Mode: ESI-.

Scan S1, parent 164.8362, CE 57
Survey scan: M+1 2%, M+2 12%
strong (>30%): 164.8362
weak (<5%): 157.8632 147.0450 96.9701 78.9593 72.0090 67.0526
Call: Likely inorganic or metal-containing ion. Observed at 5.9 min.

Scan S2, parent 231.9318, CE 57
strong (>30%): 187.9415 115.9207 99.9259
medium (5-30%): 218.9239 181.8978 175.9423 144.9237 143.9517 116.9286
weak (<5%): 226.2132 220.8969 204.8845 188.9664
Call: Likely inorganic or metal-containing ion. Observed at 5.9 min.

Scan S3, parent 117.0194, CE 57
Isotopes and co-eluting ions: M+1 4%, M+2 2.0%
strong (>30%): 99.9258 73.0295 [C3H5O2- (loss of CO2)]
medium (5-30%): 117.0194 [C4H5O4- (precursor)] 99.0088 [C4H3O3- (loss of H2O)]
weak (<5%): 100.9261
Call: [M-H]- of C4H6O4, probably Succinic acid, O=C(O)CCC(=O)O. Observed at 5.9 min.
Chance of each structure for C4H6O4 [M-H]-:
Succinic acid, O=C(O)CCC(=O)O, p=0.75
none of these, p=0.25

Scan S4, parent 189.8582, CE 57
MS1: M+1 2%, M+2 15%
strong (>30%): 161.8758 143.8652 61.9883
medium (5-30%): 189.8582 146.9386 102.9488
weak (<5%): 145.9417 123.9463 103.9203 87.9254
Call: Likely inorganic or metal-containing ion. Observed at 5.9 min.

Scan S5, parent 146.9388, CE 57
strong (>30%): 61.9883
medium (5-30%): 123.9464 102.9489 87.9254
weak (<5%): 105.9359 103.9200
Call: Likely inorganic or metal-containing ion. The spectrum may be mixed. Observed at 5.9 min.

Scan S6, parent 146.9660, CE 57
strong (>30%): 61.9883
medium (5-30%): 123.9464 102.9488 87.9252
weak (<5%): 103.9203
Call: Likely inorganic or metal-containing ion. A better scan would help confirm this. Observed at 6.0 min.

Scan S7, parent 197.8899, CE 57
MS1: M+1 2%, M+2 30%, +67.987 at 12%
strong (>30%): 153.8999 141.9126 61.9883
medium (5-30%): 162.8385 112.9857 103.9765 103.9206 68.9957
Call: Likely inorganic or metal-containing ion. Observed at 5.8 min.

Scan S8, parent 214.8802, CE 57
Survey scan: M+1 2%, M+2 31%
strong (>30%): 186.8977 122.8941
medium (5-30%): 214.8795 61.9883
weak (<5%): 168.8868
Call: Likely inorganic or metal-containing ion. Observed at 6.0 min.

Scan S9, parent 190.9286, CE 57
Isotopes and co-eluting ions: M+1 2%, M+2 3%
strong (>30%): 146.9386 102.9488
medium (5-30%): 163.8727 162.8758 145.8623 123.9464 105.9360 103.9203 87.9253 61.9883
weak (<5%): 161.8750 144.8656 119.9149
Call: Likely inorganic or metal-containing ion. Observed at 6.0 min.

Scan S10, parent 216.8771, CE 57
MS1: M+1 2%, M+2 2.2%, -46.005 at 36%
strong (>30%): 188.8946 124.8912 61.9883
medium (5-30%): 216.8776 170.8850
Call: Likely inorganic or metal-containing ion. Observed at 5.9 min.

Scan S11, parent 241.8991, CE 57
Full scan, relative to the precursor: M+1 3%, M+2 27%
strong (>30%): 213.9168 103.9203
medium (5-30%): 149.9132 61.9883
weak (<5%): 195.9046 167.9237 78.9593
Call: Likely inorganic or metal-containing ion. Observed at 5.9 min.

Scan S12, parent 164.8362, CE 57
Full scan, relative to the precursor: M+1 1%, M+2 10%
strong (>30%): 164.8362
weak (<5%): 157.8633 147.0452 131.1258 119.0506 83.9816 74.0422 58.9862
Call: Likely inorganic or metal-containing ion. A better scan would help confirm this. Observed at 6.0 min.

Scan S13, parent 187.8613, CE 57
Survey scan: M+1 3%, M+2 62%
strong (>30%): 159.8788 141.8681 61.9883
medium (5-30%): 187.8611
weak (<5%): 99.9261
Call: Likely inorganic or metal-containing ion. Observed at 5.9 min.

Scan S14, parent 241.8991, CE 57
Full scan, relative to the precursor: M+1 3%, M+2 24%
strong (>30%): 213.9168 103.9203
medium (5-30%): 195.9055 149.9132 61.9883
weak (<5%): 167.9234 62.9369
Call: Likely inorganic or metal-containing ion. Observed at 6.0 min.

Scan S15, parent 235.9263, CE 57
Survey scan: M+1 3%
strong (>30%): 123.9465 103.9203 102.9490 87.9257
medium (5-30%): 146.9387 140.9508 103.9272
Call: Likely inorganic or metal-containing ion. Observed at 6.0 min.

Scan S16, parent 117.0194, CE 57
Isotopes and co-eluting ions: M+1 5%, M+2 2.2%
strong (>30%): 99.9258 73.0295 [C3H5O2- (loss of CO2)]
medium (5-30%): 117.0193 [C4H5O4- (precursor)] 99.0089 [C4H3O3- (loss of H2O)]
weak (<5%): 100.9262 82.0843 74.0326 55.0189 51.9132
Call: [M-H]- of C4H6O4, probably Succinic acid, O=C(O)CCC(=O)O. Observed at 5.8 min.
Chance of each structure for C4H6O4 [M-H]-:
Succinic acid, O=C(O)CCC(=O)O, p=0.75
none of these, p=0.25

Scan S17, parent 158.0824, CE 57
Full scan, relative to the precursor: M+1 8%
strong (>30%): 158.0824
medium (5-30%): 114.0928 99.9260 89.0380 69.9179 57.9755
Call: C7H12NO3-; most likely C7H13NO3 as [M-H]-. No structure assigned. Observed at 5.9 min.

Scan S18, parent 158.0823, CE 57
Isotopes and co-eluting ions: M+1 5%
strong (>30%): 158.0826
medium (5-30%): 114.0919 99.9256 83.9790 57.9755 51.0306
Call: Tentative composition C7H12NO3-. Observed at 6.0 min.

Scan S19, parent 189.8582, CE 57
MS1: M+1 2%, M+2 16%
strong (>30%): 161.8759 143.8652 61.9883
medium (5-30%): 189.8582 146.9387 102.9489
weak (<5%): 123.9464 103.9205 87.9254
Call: Likely inorganic or metal-containing ion. Observed at 5.9 min.

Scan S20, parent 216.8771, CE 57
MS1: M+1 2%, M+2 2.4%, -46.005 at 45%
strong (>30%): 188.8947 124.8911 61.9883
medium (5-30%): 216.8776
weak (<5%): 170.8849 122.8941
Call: Likely inorganic or metal-containing ion. Observed at 5.9 min.

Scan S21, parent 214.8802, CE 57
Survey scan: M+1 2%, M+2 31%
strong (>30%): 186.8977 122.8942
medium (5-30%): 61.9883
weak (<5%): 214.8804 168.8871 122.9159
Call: Likely inorganic or metal-containing ion. Observed at 5.9 min.

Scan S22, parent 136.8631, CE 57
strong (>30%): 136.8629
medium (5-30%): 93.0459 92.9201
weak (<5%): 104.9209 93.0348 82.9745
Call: No formula scored well. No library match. Observed at 5.9 min.

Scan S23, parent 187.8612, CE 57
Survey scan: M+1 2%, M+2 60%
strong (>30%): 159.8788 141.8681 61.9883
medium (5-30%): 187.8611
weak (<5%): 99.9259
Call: Likely inorganic or metal-containing ion. Observed at 6.0 min.

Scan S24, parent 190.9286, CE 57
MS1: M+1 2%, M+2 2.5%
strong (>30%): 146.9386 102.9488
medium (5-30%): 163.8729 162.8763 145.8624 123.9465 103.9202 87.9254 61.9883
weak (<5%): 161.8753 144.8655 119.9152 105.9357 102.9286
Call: Likely inorganic or metal-containing ion. Observed at 5.9 min.

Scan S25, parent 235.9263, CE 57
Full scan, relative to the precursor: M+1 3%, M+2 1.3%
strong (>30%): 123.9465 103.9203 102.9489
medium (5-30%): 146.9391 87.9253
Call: Likely inorganic or metal-containing ion. Observed at 5.9 min.

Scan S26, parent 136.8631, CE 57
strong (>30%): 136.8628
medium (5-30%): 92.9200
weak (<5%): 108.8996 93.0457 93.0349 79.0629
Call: No formula scored well. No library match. Observed at 6.0 min.

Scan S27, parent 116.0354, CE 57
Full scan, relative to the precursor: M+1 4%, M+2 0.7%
strong (>30%): 99.9259 98.0248 [C4H4NO2- (loss of H2O)] 73.0295 [C3H5O2- (loss of HNCO)] 72.0455 [C3H6NO- (loss of CO2)]
medium (5-30%): 116.0353 [C4H6NO3- (precursor)] 99.0088 [C4H3O3- (loss of NH3)] 89.0147 88.0405 [C3H6NO2- (loss of CO)] 83.9790 70.0299 [C3H4NO- (loss of CH2O2)]
Call: Ion formula C4H6NO3-; adduct and structure open. Observed at 5.9 min.

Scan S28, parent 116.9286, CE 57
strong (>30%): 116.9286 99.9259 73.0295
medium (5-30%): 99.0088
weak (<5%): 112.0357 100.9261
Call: No formula scored well. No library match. The spectrum may be mixed. Observed at 5.8 min.

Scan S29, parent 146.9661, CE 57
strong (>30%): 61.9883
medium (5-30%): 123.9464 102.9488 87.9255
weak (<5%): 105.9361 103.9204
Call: Likely inorganic or metal-containing ion. A better scan would help confirm this. Observed at 5.9 min.

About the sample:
Study organism: Eggerthella lenta
MS platform: Thermo Q Exactive HF hybrid Orbitrap
Sample metadata: arg group: R; chromatography: HILIC; ACQUITY UPLC BEH Amide (150 x 2.1mm,1.7um); strain: c; material: Bacterial culture supernatant; sample: R_c_TP4i_1
Study: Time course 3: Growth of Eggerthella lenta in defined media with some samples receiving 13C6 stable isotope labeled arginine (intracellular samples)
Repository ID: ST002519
